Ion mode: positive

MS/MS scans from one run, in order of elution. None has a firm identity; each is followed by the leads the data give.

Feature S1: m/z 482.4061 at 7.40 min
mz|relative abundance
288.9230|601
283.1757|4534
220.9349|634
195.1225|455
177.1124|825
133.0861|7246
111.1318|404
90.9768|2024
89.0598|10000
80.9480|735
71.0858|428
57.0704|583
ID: Ion C25H56NO7+, likely [M+NH4]+ of C25H52O7; structure open.
Annotated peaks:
283.1757 = C12H27O7+
195.1225 = C8H19O5+
71.0858 = C5H11+
57.0704 = C4H9+
Ranked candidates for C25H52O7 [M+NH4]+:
CCCCCCCCCCCCCOCCOCCOCCOCCOCCOCCO (23%)
CCCCCCCCCCCC(C)OCCOCCOCCOCCOCCOCCO (in silico) (9%)
other (68%)

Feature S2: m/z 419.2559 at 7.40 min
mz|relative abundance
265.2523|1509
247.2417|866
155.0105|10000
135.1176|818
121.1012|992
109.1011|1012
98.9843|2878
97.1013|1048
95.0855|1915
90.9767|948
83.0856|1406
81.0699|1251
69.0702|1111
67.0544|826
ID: [M+H]+ of C21H39O6P; a weak lead is CPA(18:1(9Z)/0:0), CCCCCCCCC=CCCCCCCCC(=O)OCC1COP(=O)(O)O1 or something close to it. Class: Glycerophospholipids.
Annotated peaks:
265.2523 = C18H33O+
247.2417 = C18H31+
155.0105 = C3H8O5P+
135.1176 = C10H15+
121.1012 = C9H13+
109.1011 = C8H13+
98.9843 = H4O4P+
97.1013 = C7H13+
95.0855 = C7H11+
83.0856 = C6H11+
81.0699 = C6H9+
69.0702 = C5H9+
67.0544 = C5H7+

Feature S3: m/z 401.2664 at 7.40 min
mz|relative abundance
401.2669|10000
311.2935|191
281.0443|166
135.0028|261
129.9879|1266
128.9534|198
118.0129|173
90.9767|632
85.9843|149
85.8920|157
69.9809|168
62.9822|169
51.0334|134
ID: Ion formula C23H38NaO4+; adduct and structure open. This ion alone may not settle the call.

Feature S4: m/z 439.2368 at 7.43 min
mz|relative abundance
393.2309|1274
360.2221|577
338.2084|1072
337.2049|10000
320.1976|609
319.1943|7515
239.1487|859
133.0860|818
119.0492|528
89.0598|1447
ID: Mass differences fit CH2O2 to 393.2309. Fragments with one fitting formula: 133.0860 C6H13O3+, 89.0598 C4H9O2+. Candidate ion formulas, none certain: C21H35N4O4S+ 0.23.

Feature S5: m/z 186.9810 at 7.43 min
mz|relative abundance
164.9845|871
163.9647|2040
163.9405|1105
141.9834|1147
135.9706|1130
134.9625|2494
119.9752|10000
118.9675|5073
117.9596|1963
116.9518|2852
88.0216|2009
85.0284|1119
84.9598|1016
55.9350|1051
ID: Likely inorganic or metal-containing ion.

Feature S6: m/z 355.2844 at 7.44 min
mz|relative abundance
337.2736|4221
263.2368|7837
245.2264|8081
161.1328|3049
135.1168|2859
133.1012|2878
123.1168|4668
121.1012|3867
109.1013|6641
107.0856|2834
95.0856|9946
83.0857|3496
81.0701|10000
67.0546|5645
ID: Ion C21H39O4+, likely [M+H]+ of C21H38O4; structure open.
Annotated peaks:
337.2736 = C21H37O3+
263.2368 = C18H31O+
245.2264 = C18H29+
161.1328 = C12H17+
135.1168 = C10H15+
133.1012 = C10H13+
123.1168 = C9H15+
121.1012 = C9H13+
109.1013 = C8H13+
107.0856 = C8H11+
95.0856 = C7H11+
83.0857 = C6H11+
81.0701 = C6H9+
67.0546 = C5H7+

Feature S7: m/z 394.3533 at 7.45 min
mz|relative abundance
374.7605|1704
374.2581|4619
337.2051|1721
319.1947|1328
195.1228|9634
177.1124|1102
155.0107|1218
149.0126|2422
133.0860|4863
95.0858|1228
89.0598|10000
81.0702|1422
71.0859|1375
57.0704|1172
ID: Ion C21H48NO5+, likely [M+NH4]+ of C21H44O5; structure open. Class: Organooxygen compounds. A better scan would help confirm this.
Annotated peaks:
195.1228 = C8H19O5+
95.0858 = C7H11+
81.0702 = C6H9+
71.0859 = C5H11+
57.0704 = C4H9+
Ranked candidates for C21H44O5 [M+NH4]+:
2-[2-[2-(2-tridecoxyethoxy)ethoxy]ethoxy]ethanol, CCCCCCCCCCCCCOCCOCCOCCOCCO (12%)
2-[2-[2-(2-tridecan-7-yloxyethoxy)ethoxy]ethoxy]ethanol, CCCCCCC(CCCCCC)OCCOCCOCCOCCO (6%)
CCCCCCCCCCCC(C)OCCOCCOCCOCCO (in silico) (4%)
other (78%)

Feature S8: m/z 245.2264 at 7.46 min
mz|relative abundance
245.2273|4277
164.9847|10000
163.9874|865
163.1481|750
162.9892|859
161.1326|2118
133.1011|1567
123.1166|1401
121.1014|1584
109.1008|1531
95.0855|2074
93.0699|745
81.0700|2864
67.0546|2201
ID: Ion formula C18H29+; adduct and structure open.
Annotated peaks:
245.2273 = C18H29+ precursor
163.1481 = C12H19+
161.1326 = C12H17+
133.1011 = C10H13+
123.1166 = C9H15+
121.1014 = C9H13+
109.1008 = C8H13+
95.0855 = C7H11+
93.0699 = C7H9+
81.0700 = C6H9+
67.0546 = C5H7+

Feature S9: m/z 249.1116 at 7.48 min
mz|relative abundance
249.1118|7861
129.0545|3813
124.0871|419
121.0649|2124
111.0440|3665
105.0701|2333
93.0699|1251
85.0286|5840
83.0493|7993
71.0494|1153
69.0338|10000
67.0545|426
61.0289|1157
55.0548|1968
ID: Candidate ion formulas, none certain: C14H17O4+ 0.82. Assuming C14H17O4+: main product ions: 129.0545 C6H9O3+, 121.0649 C8H9O+, 111.0440 C6H7O2+, 105.0701 C8H9+, 93.0699 C7H9+, 85.0286 C4H5O2+, 83.0493 C5H7O+, 71.0494 C4H7O+, 69.0338 C4H5O+, 67.0545 C5H7+, 61.0289 C2H5O2+, 55.0548 C4H7+.

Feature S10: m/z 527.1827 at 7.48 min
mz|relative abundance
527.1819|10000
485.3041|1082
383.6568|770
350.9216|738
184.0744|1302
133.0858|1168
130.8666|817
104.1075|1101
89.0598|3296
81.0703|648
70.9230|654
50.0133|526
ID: Fragments with one fitting formula: 133.0858 C6H13O3+, 104.1075 C5H14NO+, 89.0598 C4H9O2+, 81.0703 C6H9+. Possible markers: 133.0858 (polyethylene glycol unit), 104.1075 (choline), 89.0598 (polyethylene glycol unit).

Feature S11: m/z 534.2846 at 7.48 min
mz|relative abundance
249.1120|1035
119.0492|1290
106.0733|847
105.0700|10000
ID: Fragments with one fitting formula: 105.0700 C8H9+. Candidate ion formulas, none certain: C24H44N3O8S+ 0.14.

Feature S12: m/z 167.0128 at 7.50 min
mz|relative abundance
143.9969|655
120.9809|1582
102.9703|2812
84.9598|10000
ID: Likely inorganic or metal-containing ion.

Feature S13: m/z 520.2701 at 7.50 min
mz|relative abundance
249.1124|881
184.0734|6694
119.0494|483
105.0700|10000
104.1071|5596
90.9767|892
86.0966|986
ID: Fragments with one fitting formula: 105.0700 C8H9+, 104.1071 C5H14NO+, 86.0966 C5H12N+. Possible markers: 104.1071 (choline). Candidate ion formulas, none certain: C31H38NO6+ 0.46.

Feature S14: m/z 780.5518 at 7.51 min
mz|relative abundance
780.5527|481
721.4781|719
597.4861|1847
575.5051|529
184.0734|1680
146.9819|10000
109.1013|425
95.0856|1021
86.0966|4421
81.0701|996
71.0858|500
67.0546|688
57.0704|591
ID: Ion C42H80NNaO8P+, likely [M+Na]+ of C42H80NO8P; structure open. Class: Glycerophospholipids.
Annotated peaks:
780.5527 = C42H80NNaO8P+ precursor
721.4781 = C39H71NaO8P+
575.5051 = C37H67O4+
146.9819 = C2H5NaO4P+
109.1013 = C8H13+
95.0856 = C7H11+
86.0966 = C5H12N+
81.0701 = C6H9+
71.0858 = C5H11+
67.0546 = C5H7+
57.0704 = C4H9+

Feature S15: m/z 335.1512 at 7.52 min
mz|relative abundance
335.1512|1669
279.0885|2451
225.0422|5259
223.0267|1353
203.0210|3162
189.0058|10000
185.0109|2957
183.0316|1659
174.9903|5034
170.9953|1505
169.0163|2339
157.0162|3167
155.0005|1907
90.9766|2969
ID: Likely nickel adduct ion: NiC16H27N3O+. A better scan would help confirm this.

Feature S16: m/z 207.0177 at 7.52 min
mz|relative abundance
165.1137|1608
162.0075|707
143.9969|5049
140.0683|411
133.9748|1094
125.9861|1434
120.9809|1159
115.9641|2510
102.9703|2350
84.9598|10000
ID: Likely inorganic or metal-containing ion.

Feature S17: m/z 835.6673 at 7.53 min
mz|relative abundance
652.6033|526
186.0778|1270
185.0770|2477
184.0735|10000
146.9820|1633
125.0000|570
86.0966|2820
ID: Best ion formula, uncertain: C47H93N2NaO6P+.
Annotated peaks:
652.6033 = C44H78NO2+
146.9820 = C2H5NaO4P+
86.0966 = C5H12N+

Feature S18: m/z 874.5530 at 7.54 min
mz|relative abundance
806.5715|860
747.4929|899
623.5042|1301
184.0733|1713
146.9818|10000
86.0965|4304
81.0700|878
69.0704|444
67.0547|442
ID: Fragments with one fitting formula: 86.0965 C5H12N+, 81.0700 C6H9+.

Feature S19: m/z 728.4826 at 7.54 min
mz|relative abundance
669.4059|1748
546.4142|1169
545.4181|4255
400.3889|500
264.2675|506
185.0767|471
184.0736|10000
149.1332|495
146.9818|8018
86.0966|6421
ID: Best ion formula, uncertain: C37H72NNaO9P+.
Annotated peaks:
546.4142 = C31H57NNaO5+
149.1332 = C11H17+
146.9818 = C2H5NaO4P+
86.0966 = C5H12N+

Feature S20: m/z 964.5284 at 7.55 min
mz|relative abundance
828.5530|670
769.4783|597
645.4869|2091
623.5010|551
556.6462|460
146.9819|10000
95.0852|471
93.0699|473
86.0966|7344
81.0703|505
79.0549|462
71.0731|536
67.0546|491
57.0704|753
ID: Fragments with one fitting formula: 86.0966 C5H12N+, 81.0703 C6H9+, 57.0704 C4H9+. Possible markers: 86.0966 (leucine or isoleucine immonium).

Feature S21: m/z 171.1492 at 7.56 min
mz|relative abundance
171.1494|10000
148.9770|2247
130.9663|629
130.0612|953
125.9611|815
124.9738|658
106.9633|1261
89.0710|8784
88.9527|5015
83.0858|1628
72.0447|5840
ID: Ion C9H19N2O+, likely [M+H]+ of C9H18N2O; structure open.
Annotated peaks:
171.1494 = C9H19N2O+ precursor
89.0710 = C3H9N2O+
83.0858 = C6H11+
72.0447 = C3H6NO+
Ranked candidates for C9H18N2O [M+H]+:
3-Cyclohexyl-1,1-dimethylurea, CN(C)C(=O)NC1CCCCC1 (31%)
1-Cyclohexyl-3-ethylurea, CCNC(=O)NC1CCCCC1 (4%)
other (65%)

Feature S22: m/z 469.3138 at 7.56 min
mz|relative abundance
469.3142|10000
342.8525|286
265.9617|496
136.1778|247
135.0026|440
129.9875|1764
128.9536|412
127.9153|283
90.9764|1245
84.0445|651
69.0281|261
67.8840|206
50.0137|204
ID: Ion formula C24H46NaO7+; adduct and structure open. This ion alone may not settle the call.

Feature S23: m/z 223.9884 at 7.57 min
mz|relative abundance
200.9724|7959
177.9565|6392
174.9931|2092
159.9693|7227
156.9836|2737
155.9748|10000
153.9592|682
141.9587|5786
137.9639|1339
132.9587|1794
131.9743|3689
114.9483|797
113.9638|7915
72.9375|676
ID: Likely inorganic or metal-containing ion.

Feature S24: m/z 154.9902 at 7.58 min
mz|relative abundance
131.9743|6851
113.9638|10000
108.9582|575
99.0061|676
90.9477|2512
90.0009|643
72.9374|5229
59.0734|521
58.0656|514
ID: Likely inorganic or metal-containing ion.

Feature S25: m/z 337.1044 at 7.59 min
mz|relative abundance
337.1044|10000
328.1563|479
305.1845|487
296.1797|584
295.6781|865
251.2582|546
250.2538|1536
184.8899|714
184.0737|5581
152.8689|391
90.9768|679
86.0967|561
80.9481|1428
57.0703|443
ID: Fragments with one fitting formula: 86.0967 C5H12N+, 57.0703 C4H9+.

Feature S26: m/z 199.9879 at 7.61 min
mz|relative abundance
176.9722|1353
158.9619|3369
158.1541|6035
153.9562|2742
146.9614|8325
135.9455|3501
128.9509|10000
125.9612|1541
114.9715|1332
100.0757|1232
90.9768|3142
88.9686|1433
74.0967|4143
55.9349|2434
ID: Likely inorganic or metal-containing ion.

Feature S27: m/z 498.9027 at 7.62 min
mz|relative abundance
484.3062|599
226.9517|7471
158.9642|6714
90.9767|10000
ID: Likely salt cluster ion: C7H3O10F6Na6+.

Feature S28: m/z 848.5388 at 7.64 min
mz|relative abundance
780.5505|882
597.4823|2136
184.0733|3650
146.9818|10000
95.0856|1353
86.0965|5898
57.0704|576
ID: Fragments with one fitting formula: 95.0856 C7H11+, 86.0965 C5H12N+, 57.0704 C4H9+.

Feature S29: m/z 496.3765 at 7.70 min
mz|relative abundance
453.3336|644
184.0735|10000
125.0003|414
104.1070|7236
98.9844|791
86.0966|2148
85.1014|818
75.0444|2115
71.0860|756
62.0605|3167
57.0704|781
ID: A weak lead: LPC O-17:0, C25H54NO6P, [M+H]+.
Annotated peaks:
453.3336 = C23H50O6P+
184.0735 = C5H15NO4P+
125.0003 = C2H6O4P+
104.1070 = C5H14NO+
98.9844 = H4O4P+
86.0966 = C5H12N+
85.1014 = C6H13+
75.0444 = C3H7O2+
71.0860 = C5H11+
62.0605 = C2H8NO+
57.0704 = C4H9+
